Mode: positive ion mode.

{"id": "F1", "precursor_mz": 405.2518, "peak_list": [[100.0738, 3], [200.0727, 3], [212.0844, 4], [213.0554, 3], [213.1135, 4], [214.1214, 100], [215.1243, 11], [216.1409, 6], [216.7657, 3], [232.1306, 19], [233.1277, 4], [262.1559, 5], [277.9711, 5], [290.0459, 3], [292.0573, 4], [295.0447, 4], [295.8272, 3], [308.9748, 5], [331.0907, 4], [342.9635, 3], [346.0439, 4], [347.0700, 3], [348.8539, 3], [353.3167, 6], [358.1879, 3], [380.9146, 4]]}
Ion formula probably C20H37O8+. A better scan would help confirm this. Estimated probability 0.88. tR 4.3 min.
Peaks:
- 213.1135: C11H17O4+ loss of C9H20O4

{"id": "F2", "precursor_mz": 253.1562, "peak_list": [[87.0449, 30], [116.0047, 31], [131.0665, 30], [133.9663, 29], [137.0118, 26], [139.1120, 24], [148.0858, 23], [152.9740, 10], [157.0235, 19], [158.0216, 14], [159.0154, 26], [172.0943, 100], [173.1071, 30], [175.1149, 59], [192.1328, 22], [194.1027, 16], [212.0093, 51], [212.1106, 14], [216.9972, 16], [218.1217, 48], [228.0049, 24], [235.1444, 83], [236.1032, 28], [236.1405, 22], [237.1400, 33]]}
Neutral losses: H2O to 235.1444. Small ions: 87.0449 C4H7O2+. tR 3.6 min.

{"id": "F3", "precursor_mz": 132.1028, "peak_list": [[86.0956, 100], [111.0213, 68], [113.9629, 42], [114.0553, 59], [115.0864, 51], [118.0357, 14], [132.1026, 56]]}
Small ions: 86.0956 C5H12N+. Often a marker: 86.0956 (leucine or isoleucine immonium); isomers are possible. tR 5.5 min.

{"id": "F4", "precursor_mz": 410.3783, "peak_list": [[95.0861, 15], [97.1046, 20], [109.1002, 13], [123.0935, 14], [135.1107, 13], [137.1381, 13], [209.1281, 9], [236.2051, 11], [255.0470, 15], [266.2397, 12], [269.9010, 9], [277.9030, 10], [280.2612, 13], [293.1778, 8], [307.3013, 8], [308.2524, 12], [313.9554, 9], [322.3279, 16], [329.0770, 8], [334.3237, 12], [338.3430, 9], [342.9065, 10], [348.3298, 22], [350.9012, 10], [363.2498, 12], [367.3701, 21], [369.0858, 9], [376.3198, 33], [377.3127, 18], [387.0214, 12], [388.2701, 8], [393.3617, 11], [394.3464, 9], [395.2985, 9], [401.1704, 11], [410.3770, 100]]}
Neutral losses: HNCO to 367.3701. Small ions: 95.0861 C7H11+. tR 5.4 min.

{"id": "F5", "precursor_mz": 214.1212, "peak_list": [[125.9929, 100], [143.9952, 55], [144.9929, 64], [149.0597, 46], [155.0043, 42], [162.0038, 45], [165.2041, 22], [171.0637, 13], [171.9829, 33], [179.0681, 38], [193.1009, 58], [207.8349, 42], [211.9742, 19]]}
Ion formula probably C12H17NNaO+. Another ion of the same compound would help confirm this. Much of the strong signal is not assigned to this ion. tR 5.0 min.

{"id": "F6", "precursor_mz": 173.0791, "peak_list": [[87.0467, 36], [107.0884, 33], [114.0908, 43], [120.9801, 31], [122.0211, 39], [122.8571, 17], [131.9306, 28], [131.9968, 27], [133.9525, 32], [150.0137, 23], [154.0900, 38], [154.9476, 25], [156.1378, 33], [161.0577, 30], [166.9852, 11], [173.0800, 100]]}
Ion formula probably C6H14NaO4+. The call may need more than this one scan. Much of the strong signal is not assigned to this ion. tR 3.5 min.

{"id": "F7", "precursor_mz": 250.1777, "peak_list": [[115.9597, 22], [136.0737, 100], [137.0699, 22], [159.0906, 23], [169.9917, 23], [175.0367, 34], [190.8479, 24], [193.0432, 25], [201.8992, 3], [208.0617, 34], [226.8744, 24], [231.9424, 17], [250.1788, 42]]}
Ion formula probably C13H25NNaO2+. Another ion of the same compound would help confirm this. Much of the strong signal is not assigned to this ion. tR 4.6 min.

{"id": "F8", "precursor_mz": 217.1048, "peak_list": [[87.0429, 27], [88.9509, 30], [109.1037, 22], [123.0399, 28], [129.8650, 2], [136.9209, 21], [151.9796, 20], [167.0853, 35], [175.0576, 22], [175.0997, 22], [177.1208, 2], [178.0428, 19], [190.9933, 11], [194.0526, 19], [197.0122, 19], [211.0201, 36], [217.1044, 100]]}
Neutral losses: C3H6 to 175.0576. Small ions: 87.0429 C4H7O2+. tR 2.9 min.

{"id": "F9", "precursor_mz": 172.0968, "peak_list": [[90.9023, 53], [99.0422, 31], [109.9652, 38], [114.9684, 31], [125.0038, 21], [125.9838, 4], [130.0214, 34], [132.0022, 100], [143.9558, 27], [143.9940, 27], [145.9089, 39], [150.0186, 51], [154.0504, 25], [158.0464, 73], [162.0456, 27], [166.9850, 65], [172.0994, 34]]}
Ion formula probably C8H14NO3+. Possibly formed in the source. Much of the strong signal is not assigned to this ion. tR 3.0 min.

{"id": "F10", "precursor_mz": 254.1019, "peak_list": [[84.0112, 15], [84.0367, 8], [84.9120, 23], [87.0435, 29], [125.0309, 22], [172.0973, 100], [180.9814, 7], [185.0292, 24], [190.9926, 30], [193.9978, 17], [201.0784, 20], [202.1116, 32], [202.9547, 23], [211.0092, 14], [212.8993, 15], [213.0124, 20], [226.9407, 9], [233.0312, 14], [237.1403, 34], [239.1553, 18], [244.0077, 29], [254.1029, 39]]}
Ion formula probably C10H17NNaO5+. Another ion of the same compound would help confirm this. Much of the strong signal is not assigned to this ion. tR 3.2 min.

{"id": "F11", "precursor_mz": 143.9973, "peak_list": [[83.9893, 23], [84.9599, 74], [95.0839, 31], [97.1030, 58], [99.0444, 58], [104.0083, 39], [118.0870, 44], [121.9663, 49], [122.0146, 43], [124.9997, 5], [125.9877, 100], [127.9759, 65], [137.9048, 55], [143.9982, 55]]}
Neutral losses: H2O to 125.9877. tR 2.8 min.

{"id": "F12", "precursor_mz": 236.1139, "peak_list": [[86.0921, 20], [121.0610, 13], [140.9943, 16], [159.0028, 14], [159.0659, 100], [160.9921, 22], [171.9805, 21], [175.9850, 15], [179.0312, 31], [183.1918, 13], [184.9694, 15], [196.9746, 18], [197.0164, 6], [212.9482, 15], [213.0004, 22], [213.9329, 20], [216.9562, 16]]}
Ion formula probably C9H18NO6+. A better scan would help confirm this. Much of the strong signal is not assigned to this ion. tR 2.9 min.

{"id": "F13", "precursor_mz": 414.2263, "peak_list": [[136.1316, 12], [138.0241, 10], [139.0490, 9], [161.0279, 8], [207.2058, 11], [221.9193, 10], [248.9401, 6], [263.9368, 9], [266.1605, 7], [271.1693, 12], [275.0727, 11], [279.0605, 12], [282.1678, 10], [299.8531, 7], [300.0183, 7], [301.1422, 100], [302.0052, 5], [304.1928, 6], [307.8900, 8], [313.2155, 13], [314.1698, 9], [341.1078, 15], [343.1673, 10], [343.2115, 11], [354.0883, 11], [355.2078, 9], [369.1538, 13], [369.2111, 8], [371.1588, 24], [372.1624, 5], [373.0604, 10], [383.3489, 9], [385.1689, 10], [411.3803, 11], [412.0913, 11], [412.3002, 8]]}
Formula candidates: C17H37NO8P+, score 0.16. tR 6.5 min.

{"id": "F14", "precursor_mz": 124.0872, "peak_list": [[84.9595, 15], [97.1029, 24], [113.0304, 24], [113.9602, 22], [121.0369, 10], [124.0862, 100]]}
Ion formula probably C6H10N3+. tR 3.6 min.

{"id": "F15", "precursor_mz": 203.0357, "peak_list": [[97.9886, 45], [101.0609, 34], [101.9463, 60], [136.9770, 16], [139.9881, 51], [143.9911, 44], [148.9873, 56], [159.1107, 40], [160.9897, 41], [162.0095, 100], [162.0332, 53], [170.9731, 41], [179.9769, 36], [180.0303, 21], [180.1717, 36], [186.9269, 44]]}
Neutral losses: C3H6 to 160.9897. tR 1.0 min.

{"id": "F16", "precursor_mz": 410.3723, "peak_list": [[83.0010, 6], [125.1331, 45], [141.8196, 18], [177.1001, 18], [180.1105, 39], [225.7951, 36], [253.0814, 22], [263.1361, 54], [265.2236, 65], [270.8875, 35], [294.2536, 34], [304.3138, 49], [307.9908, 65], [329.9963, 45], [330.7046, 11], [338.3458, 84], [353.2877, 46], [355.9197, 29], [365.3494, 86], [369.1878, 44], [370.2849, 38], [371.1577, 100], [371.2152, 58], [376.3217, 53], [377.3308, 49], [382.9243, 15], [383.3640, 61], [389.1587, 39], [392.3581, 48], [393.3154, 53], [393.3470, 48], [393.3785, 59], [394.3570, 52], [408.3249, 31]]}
Neutral losses: NH3 to 393.3470, CH3NO to 365.3494. Small ions: 125.1331 C9H17+. tR 6.6 min.

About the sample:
Acquired on: maXis
This injection: run type: blank; method: C18 reversed-phase, positive mode, maXis
Project: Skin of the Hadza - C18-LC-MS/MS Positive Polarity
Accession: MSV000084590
